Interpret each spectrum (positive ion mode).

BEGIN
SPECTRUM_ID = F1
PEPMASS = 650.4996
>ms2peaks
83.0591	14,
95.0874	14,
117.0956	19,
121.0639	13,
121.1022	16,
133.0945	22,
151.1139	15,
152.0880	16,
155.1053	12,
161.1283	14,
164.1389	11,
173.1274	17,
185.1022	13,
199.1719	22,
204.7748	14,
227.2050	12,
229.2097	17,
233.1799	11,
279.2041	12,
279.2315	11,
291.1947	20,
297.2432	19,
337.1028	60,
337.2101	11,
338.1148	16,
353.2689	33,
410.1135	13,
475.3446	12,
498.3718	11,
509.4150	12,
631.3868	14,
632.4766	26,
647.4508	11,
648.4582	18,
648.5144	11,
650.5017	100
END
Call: Fragments with one fitting formula: 121.1022 C9H13+, 95.0874 C7H11+. tR 523 s.

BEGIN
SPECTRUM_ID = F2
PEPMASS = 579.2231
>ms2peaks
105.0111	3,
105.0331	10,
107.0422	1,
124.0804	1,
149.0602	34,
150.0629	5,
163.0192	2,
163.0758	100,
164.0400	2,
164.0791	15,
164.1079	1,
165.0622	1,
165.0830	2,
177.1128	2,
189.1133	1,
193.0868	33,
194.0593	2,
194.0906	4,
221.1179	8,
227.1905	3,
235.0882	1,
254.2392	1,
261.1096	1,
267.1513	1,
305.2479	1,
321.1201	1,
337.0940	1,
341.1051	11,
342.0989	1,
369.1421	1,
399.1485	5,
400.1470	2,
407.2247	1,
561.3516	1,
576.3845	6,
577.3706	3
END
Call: C32H35O10+; most likely C32H34O10 as [M+H]+. No structure assigned. Class: Benzene and substituted derivatives. Estimated probability 0.73. tR 391 s.
Peak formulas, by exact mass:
  399.1485 C22H23O7+
  341.1051 C19H17O6+
  221.1179 C13H17O3+
  193.0868 C11H13O3+
  163.0758 C10H11O2+
  149.0602 C9H9O2+
  105.0331 C7H5O+

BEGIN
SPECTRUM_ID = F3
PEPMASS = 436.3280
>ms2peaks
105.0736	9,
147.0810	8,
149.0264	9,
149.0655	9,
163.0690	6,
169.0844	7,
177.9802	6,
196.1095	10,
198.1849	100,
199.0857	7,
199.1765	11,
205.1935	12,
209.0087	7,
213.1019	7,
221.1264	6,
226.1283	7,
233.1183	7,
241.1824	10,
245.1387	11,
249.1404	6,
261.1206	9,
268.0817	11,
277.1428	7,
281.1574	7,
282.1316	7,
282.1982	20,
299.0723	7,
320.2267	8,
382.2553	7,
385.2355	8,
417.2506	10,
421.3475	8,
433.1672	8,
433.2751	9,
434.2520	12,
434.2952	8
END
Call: C22H46NO7+; most likely C22H45NO7 as [M+H]+. No structure assigned. A better scan would help confirm this. Estimated probability 0.87. tR 288 s.
Possible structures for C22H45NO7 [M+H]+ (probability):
  CCCCCCCCCC(=O)NCCOCCOCCOCCOCCOCCO (in silico) (0.18)
  none of these (0.82)
Peak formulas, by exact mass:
  281.1574 C12H25O7+
  233.1183 C14H17O3+
  226.1283 C8H20NO6+
  205.1935 C15H25+
  198.1849 C12H24NO+
  169.0844 C9H13O3+
  147.0810 C10H11O+

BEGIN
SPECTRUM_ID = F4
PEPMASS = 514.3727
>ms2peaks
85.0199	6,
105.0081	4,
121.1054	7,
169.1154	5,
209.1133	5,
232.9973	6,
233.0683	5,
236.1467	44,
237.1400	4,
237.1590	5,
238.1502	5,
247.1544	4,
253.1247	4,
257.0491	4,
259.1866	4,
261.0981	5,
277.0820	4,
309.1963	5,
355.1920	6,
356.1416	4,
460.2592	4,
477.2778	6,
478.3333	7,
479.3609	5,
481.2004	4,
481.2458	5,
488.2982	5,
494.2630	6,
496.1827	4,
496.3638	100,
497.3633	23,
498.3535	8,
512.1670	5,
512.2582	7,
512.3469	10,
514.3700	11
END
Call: Best ion formula, uncertain: C28H52NO7+. Estimated probability 0.79. tR 295 s.
Peak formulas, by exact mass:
  514.3700 C28H52NO7+ precursor
  496.3638 C28H50NO6+ (H2O lost)
  261.0981 C11H17O7+
  247.1544 C12H23O5+

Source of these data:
Species: Homo sapiens
Instrument: maXis
Sample: treatment: decomposition of donor body outdoors; method: reverse phase C18, positive ESI, maXis II; material: skin swab; clinical group: deceased; extract: 80% methanol
Data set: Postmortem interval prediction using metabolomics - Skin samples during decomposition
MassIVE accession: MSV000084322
